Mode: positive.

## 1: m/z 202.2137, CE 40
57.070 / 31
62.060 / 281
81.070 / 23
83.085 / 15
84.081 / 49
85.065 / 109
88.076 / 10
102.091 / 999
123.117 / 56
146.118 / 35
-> No formula scored well. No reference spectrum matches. The spectrum may be mixed. Observed at 177 s.

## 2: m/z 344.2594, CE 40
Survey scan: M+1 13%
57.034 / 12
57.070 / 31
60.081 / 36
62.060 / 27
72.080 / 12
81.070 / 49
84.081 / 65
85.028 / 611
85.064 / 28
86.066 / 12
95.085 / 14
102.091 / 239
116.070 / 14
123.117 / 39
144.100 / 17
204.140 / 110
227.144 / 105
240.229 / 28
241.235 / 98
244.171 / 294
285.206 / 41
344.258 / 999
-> Low-mass fragments fit 123.117 C9H15+, 102.091 C5H12NO+, 85.028 C4H5O2+, 84.081 C5H10N+, 81.070 C6H9+, 60.081 C3H10N+, 57.070 C4H9+. No formula scored well. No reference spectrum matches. Observed at 176 s.

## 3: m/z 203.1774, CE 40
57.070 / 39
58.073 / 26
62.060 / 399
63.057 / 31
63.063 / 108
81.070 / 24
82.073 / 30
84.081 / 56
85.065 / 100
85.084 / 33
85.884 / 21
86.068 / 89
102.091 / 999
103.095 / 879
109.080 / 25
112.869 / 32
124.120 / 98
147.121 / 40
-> Possibly a dimer of the ion at 102.091. Low-mass fragments fit 62.060 C2H8NO+. No formula scored well. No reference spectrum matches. The spectrum may be mixed. Observed at 177 s.

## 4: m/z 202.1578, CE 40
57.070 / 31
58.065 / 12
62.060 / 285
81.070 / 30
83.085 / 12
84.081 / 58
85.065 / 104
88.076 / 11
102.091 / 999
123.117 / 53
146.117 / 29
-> Low-mass fragments fit 123.117 C9H15+, 84.081 C5H10N+. No formula scored well. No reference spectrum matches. The spectrum may be mixed. Observed at 176 s.

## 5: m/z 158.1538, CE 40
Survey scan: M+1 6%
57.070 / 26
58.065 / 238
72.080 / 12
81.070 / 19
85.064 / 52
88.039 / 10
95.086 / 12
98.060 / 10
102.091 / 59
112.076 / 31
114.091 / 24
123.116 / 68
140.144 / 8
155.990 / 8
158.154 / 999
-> [M+H]+ of C9H19NO; a weak lead is 2,2,6,6-Tetramethyl-4-piperidinol, CC1(C)CC(O)CC(C)(C)N1 or something close to it. (p = 0.52). Observed at 177 s.
Structure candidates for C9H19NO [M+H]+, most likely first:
- 2,2,6,6-Tetramethyl-4-piperidinol, CC1(C)CC(O)CC(C)(C)N1 0.44
- other 0.56
Peak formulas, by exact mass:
- 158.154 C9H20NO+ (precursor)
- 123.116 C9H15+ (loss of H2O + NH3)
- 114.091 C6H12NO+ (loss of C3H8)
- 102.091 C5H12NO+ (loss of C4H8)
- 95.086 C7H11+ (loss of C2H9NO)
- 85.064 C5H9O+ (loss of C4H11N)
- 81.070 C6H9+ (loss of C3H11NO)
- 72.080 C4H10N+ (loss of C5H10O)
- 58.065 C3H8N+ (loss of C6H12O)
- 57.070 C4H9+ (loss of C5H11NO)

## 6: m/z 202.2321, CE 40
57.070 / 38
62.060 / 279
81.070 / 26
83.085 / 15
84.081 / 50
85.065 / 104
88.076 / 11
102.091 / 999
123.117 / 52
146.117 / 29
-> No formula scored well. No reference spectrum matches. The spectrum may be mixed. Observed at 176 s.

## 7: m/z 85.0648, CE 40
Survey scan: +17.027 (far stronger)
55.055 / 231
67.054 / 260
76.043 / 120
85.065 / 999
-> C5H9O+; most likely C5H8O as [M+H]+. No structure assigned. (p = 0.72). Observed at 177 s.
Structure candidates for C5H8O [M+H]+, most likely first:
- 1-bicyclo[1.1.0]butanylmethanol, OCC12CC1C2 0.15
- 5-methyl-2-oxabicyclo[2.1.0]pentane, CC1C2COC12 0.10
- 4-pentenal, C=CCCC=O 0.08
- other 0.67
Peak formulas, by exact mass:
- 85.065 C5H9O+ (precursor)
- 67.054 C5H7+ (loss of H2O)
- 55.055 C4H7+ (loss of CH2O)

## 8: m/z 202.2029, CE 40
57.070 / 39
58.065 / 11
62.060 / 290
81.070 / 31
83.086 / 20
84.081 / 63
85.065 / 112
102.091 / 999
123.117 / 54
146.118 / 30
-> No formula scored well. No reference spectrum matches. The spectrum may be mixed. Observed at 176 s.

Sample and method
Acquired on: Thermo Q Exactive HF-X Orbitrap
Run type: pooled QC
Method: data-dependent MS/MS, positive mode
This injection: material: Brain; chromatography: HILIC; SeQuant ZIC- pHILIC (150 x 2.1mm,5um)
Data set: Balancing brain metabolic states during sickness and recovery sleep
